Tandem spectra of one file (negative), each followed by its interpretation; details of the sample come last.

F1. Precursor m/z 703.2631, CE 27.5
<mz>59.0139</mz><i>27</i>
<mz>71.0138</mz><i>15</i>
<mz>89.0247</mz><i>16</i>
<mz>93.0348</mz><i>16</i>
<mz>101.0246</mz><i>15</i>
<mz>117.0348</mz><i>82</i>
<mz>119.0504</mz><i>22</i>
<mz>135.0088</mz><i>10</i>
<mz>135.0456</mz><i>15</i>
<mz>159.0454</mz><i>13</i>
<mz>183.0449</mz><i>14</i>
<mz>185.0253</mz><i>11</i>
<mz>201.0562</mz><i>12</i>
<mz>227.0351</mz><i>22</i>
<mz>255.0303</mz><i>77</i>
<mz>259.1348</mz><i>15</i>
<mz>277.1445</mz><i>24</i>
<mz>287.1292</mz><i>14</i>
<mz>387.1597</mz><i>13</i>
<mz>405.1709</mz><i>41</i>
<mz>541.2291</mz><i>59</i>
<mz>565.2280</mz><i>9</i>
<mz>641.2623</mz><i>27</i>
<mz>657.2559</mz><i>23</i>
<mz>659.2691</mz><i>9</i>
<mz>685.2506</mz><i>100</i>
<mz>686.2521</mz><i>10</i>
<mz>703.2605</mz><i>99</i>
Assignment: Tentative formulas, best first: C35H43O15- 0.57; C36H39N4O11- 0.09. Assuming C35H43O15-: main product ions: 685.2506 C35H41O14-, 657.2559 C34H41O13-, 641.2623 C34H41O12-, 565.2280 C28H37O12-, 541.2291 C26H37O12-, 405.1709 C25H25O5-, 387.1597 C25H23O4-, 287.1292 C17H19O4-, 277.1445 C16H21O4-, 259.1348 C16H19O3-, 227.0351 C13H7O4-, 201.0562 C12H9O3-, 183.0449 C12H7O2-, 159.0454 C10H7O2-, 135.0456 C8H7O2-, 119.0504 C8H7O-, 117.0348 C8H5O-, 101.0246 C4H5O3-, 93.0348 C6H5O-, 89.0247 C3H5O3-, 71.0138 C3H3O2-, 59.0139 C2H3O2-.

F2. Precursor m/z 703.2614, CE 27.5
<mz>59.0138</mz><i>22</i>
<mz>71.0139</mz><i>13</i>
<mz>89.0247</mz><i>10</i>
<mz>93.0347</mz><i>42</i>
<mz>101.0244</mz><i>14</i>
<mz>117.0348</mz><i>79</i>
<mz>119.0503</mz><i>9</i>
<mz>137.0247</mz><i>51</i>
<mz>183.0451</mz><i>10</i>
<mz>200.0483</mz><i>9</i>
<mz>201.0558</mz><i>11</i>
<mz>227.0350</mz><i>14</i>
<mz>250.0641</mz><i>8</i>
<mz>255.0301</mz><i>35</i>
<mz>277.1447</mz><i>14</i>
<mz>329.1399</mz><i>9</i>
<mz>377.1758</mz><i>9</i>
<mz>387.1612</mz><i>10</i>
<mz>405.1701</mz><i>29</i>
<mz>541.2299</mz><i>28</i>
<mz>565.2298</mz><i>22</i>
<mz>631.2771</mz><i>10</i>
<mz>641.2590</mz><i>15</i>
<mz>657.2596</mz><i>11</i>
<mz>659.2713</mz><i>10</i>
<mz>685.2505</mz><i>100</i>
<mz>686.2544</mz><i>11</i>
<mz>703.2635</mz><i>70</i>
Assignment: Precursor loses H2O to 685.2505, CO2 to 659.2713. Tentative formulas, best first: C35H43O15- 0.79; C36H39N4O11- 0.13. Assuming C35H43O15-: main product ions: 685.2505 C35H41O14-, 659.2713 C34H43O13-, 641.2590 C34H41O12-, 631.2771 C33H43O12-, 565.2298 C28H37O12-, 541.2299 C26H37O12-, 405.1701 C25H25O5-, 387.1612 C25H23O4-, 377.1758 C24H25O4-, 329.1399 C19H21O5-, 277.1447 C16H21O4-, 227.0350 C13H7O4-, 201.0558 C12H9O3-, 183.0451 C12H7O2-, 137.0247 C7H5O3-, 119.0503 C8H7O-, 117.0348 C8H5O-, 101.0244 C4H5O3-, 93.0347 C6H5O-, 89.0247 C3H5O3-, 71.0139 C3H3O2-, 59.0138 C2H3O2-.

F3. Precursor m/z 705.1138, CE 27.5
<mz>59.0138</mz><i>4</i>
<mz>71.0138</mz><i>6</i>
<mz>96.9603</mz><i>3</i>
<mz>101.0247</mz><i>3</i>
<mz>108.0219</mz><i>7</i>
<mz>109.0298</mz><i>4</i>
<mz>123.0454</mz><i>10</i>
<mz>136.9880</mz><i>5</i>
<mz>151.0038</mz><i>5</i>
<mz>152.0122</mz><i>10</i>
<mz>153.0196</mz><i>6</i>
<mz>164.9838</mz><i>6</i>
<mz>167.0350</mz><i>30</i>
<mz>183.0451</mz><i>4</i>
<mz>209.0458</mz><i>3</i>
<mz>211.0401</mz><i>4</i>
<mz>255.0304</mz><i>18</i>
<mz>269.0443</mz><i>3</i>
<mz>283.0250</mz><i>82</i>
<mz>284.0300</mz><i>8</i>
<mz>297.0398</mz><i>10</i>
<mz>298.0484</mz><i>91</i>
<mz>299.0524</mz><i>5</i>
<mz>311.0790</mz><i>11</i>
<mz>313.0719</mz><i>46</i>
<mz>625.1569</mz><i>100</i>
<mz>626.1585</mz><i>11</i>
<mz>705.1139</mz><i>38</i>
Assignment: Precursor loses SO3 to 625.1569. Low-mass fragments fit 123.0454 C7H7O2-, 71.0138 C3H3O2-.

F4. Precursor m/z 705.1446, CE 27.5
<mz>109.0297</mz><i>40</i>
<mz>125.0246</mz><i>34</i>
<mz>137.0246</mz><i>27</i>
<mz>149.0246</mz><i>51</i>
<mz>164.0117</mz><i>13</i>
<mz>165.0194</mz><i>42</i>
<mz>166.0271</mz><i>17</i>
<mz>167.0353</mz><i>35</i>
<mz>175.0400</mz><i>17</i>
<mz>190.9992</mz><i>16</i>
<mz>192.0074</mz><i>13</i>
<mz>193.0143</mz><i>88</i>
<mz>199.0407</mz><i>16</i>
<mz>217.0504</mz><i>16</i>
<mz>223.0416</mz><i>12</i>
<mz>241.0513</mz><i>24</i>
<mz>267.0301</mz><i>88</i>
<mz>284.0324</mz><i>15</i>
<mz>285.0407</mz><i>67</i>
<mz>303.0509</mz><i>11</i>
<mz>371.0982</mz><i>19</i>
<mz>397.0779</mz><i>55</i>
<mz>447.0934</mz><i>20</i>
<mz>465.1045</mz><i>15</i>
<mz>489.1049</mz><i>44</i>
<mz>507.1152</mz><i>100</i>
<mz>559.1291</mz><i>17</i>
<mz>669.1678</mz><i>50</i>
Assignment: Precursor loses HCl to 669.1678. Low-mass fragments fit 125.0246 C6H5O3-, 109.0297 C6H5O2-. Tentative formulas, best first: C35H29O16- 0.36.

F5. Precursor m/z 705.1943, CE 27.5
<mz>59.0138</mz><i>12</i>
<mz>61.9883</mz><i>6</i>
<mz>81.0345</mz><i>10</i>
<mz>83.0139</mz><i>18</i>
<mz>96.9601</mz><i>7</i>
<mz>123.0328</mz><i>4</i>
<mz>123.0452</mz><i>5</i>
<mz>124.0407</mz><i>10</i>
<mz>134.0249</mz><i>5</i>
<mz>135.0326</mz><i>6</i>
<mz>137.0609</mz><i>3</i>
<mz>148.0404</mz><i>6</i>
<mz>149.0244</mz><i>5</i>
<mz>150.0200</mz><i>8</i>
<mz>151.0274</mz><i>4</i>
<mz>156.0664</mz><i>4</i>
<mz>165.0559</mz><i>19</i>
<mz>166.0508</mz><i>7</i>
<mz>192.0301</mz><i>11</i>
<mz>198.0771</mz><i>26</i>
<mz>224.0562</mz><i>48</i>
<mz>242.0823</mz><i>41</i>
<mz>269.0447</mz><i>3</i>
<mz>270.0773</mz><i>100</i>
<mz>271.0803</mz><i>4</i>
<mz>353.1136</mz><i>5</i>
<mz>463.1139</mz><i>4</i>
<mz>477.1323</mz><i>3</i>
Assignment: Low-mass fragments fit 124.0407 C6H6NO2-, 83.0139 C4H3O2-, 81.0345 C5H5O-, 59.0138 C2H3O2-. Tentative formulas, best first: C36H37N2O9S2- 0.25.

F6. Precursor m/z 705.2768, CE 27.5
<mz>59.0137</mz><i>5</i> C2H3O2-
<mz>71.0138</mz><i>3</i> C3H3O2-
<mz>89.0246</mz><i>2</i> C3H5O3-
<mz>93.0347</mz><i>8</i> C6H5O-
<mz>101.0244</mz><i>3</i> C4H5O3-
<mz>117.0348</mz><i>36</i> C8H5O-
<mz>119.0501</mz><i>2</i> C8H7O-
<mz>135.0453</mz><i>2</i> C8H7O2-
<mz>137.0243</mz><i>3</i> C7H5O3-
<mz>159.0454</mz><i>2</i> C10H7O2-
<mz>161.0247</mz><i>3</i> C9H5O3-
<mz>201.0556</mz><i>4</i> C12H9O3-
<mz>211.1337</mz><i>3</i> C12H19O3-
<mz>229.0515</mz><i>5</i> C13H9O4-
<mz>241.0505</mz><i>4</i> C14H9O4-
<mz>257.0461</mz><i>7</i> C14H9O5-
<mz>263.1289</mz><i>5</i> C15H19O4-
<mz>268.0376</mz><i>3</i>
<mz>289.1440</mz><i>3</i> C17H21O4-
<mz>301.0358</mz><i>9</i> C15H9O7-
<mz>407.1472</mz><i>4</i>
<mz>423.1820</mz><i>2</i> C25H27O6-
<mz>433.1651</mz><i>2</i> C26H25O6-
<mz>451.1761</mz><i>3</i> C26H27O7-
<mz>469.1869</mz><i>3</i> C26H29O8-
<mz>543.2476</mz><i>2</i>
<mz>687.2681</mz><i>11</i> C35H43O14- (loss of H2O)
<mz>705.2770</mz><i>100</i> precursor
Assignment: Ion C35H45O15-, likely [M-H]- of C35H46O15; structure open. Estimated probability 0.83.

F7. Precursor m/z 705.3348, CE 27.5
<mz>59.0139</mz><i>100</i> C2H3O2-
<mz>61.9882</mz><i>7</i>
<mz>71.0139</mz><i>46</i> C3H3O2-
<mz>73.0295</mz><i>15</i> C3H5O2-
<mz>83.0138</mz><i>6</i> C4H3O2-
<mz>85.0294</mz><i>10</i> C4H5O2-
<mz>87.0087</mz><i>4</i>
<mz>89.0246</mz><i>40</i> C3H5O3-
<mz>101.0246</mz><i>26</i> C4H5O3-
<mz>113.0246</mz><i>25</i> C5H5O3-
<mz>119.0353</mz><i>19</i> C4H7O4-
<mz>119.0504</mz><i>7</i> C8H7O-
<mz>135.0451</mz><i>6</i> C8H7O2-
<mz>143.0348</mz><i>6</i> C6H7O4-
<mz>161.0461</mz><i>9</i> C6H9O5-
<mz>179.0563</mz><i>15</i> C6H11O6-
<mz>183.1390</mz><i>4</i>
<mz>195.1395</mz><i>14</i> C12H19O2-
<mz>209.1188</mz><i>5</i> C12H17O3-
<mz>213.1497</mz><i>5</i> C12H21O3-
<mz>279.1249</mz><i>3</i>
<mz>357.1920</mz><i>38</i> C18H29O7-
<mz>375.2032</mz><i>15</i> C18H31O8-
<mz>399.2024</mz><i>16</i> C20H31O8-
<mz>417.2134</mz><i>21</i> C20H33O9-
<mz>515.2093</mz><i>6</i>
<mz>661.3472</mz><i>8</i> C32H53O14- (loss of CO2)
<mz>673.3460</mz><i>4</i>
Assignment: Ion formula probably C33H53O16-. Estimated probability 0.84.

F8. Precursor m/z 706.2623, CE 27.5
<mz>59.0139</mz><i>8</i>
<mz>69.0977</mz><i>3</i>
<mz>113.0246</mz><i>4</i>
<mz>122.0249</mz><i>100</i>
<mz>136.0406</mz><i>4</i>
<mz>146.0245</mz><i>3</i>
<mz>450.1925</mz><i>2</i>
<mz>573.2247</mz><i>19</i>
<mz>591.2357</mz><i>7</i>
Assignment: Low-mass fragments fit 59.0139 C2H3O2-. Tentative formulas, best first: C36H40N3O12- 0.24.

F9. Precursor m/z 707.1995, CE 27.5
<mz>59.0139</mz><i>3</i>
<mz>71.0140</mz><i>3</i>
<mz>145.0298</mz><i>3</i>
<mz>147.0452</mz><i>9</i> C9H7O2-
<mz>173.0245</mz><i>11</i>
<mz>189.0196</mz><i>15</i>
<mz>223.0613</mz><i>3</i>
<mz>247.0764</mz><i>6</i> C17H11O2-
<mz>283.0253</mz><i>5</i>
<mz>291.0666</mz><i>27</i> C18H11O4-
<mz>298.0483</mz><i>5</i>
<mz>301.0509</mz><i>6</i>
<mz>319.0614</mz><i>46</i> C19H11O5-
<mz>439.1036</mz><i>100</i> C23H19O9-
<mz>440.1064</mz><i>4</i>
<mz>625.1576</mz><i>3</i>
<mz>627.1617</mz><i>6</i>
Assignment: Ion formula probably C36H35O15-. Estimated probability 0.89.

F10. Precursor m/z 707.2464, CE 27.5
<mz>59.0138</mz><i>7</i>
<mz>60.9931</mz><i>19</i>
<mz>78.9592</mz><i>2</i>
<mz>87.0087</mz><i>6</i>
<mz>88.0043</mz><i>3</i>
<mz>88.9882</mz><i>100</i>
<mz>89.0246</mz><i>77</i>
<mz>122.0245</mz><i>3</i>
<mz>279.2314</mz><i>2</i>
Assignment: Low-mass fragments fit 89.0246 C3H5O3-, 87.0087 C3H3O3-, 59.0138 C2H3O2-. Commonly read as 89.0246 (lactate), though other structures fit.

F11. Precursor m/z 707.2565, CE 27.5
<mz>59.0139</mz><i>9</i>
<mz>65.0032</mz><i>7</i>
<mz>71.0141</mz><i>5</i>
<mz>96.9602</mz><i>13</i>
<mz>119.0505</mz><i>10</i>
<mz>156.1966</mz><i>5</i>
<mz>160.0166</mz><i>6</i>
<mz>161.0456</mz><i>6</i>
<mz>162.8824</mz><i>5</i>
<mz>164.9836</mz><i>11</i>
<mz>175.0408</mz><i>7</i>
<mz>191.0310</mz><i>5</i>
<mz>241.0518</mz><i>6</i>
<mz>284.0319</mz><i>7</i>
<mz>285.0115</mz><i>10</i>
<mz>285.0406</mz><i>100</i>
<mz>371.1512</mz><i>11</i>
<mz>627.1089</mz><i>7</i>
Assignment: Low-mass fragments fit 161.0456 C6H9O5-, 71.0141 C3H3O2-, 59.0139 C2H3O2-.

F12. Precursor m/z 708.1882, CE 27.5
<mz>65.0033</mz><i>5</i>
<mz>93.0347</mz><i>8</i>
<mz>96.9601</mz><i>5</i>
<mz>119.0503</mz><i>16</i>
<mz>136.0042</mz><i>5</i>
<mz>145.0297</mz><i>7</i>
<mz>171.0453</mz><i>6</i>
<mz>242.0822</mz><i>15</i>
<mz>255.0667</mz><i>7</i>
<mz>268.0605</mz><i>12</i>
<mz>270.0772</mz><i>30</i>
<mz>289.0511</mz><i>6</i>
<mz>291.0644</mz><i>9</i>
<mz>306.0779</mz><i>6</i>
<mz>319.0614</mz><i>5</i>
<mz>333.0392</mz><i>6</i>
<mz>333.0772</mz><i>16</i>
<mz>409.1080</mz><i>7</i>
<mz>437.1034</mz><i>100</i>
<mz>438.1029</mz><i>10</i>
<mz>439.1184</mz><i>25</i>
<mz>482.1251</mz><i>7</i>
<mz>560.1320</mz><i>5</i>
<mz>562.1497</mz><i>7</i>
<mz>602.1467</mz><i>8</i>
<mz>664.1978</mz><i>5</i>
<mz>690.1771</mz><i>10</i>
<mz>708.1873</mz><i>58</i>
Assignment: Precursor loses H2O to 690.1771. Low-mass fragments fit 93.0347 C6H5O-.

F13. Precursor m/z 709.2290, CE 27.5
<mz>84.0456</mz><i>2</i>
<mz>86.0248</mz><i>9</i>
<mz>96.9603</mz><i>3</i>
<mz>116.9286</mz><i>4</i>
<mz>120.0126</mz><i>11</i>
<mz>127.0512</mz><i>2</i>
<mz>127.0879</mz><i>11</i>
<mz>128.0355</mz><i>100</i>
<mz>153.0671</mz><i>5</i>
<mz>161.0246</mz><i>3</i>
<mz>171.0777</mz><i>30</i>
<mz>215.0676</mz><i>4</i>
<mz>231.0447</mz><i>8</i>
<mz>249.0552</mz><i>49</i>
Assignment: Low-mass fragments fit 171.0777 C7H11N2O3-, 153.0671 C7H9N2O2-, 128.0355 C5H6NO3-, 127.0879 C6H11N2O-, 86.0248 C3H4NO2-.

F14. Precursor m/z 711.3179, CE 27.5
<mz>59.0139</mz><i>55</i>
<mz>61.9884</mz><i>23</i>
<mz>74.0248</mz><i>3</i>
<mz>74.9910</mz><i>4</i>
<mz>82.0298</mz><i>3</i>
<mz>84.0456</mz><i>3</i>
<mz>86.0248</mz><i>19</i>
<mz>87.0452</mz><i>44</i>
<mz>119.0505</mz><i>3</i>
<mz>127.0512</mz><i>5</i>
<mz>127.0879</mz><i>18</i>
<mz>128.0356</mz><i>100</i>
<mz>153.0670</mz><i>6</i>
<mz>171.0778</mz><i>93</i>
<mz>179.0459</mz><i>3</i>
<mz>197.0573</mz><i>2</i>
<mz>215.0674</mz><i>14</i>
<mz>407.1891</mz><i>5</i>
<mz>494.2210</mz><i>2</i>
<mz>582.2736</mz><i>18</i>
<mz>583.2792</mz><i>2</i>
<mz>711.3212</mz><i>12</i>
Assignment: Low-mass fragments fit 171.0778 C7H11N2O3-, 153.0670 C7H9N2O2-, 128.0356 C5H6NO3-, 127.0879 C6H11N2O-, 87.0452 C4H7O2-, 86.0248 C3H4NO2-, 59.0139 C2H3O2-.

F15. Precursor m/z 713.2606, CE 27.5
<mz>117.0347</mz><i>5</i> C8H5O-
<mz>119.0502</mz><i>4</i> C8H7O-
<mz>132.0220</mz><i>7</i>
<mz>133.0298</mz><i>13</i> C8H5O2-
<mz>134.0375</mz><i>78</i> C8H6O2-•
<mz>135.0456</mz><i>29</i> C8H7O2-
<mz>137.0245</mz><i>5</i> C7H5O3-
<mz>139.0401</mz><i>2</i>
<mz>147.0454</mz><i>3</i>
<mz>148.0531</mz><i>2</i>
<mz>149.0611</mz><i>6</i> C9H9O2-
<mz>160.0168</mz><i>23</i>
<mz>161.0245</mz><i>16</i> C9H5O3-
<mz>175.0399</mz><i>18</i> C10H7O3-
<mz>178.0272</mz><i>7</i>
<mz>179.0352</mz><i>16</i> C9H7O4-
<mz>192.0418</mz><i>2</i>
<mz>193.0508</mz><i>27</i> C10H9O4-
<mz>207.0665</mz><i>2</i>
<mz>383.1496</mz><i>2</i>
<mz>519.2020</mz><i>2</i>
<mz>537.2149</mz><i>4</i> C30H33O9- (loss of C10H8O3)
<mz>698.2393</mz><i>2</i>
<mz>713.2608</mz><i>100</i> precursor
Assignment: Tentatively COc1ccc(C=CC(=O)OCC(Cc2ccc(O)c(OC)c2)C(COC(=O)C=Cc2ccc(O)c(OC)c2)Cc2ccc(O)c(OC)c2)cc1O or a related isomer (C40H42O12, [M-H]-). Estimated probability 0.52.
Possible structures for C40H42O12 [M-H]- (probability): COc1cc(C=CC(=O)OCC(Cc2ccc(O)c(OC)c2)C(COC(=O)C=Cc2ccc(O)c(OC)c2)Cc2ccc(O)c(OC)c2)ccc1O (0.30); COc1ccc(C=CC(=O)OCC(Cc2ccc(O)c(OC)c2)C(COC(=O)C=Cc2ccc(O)c(OC)c2)Cc2ccc(O)c(OC)c2)cc1O (0.17); something else (0.53)

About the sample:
Study organism: Scutellaria barbata
Mass spectrometer: Q Exactive
Project: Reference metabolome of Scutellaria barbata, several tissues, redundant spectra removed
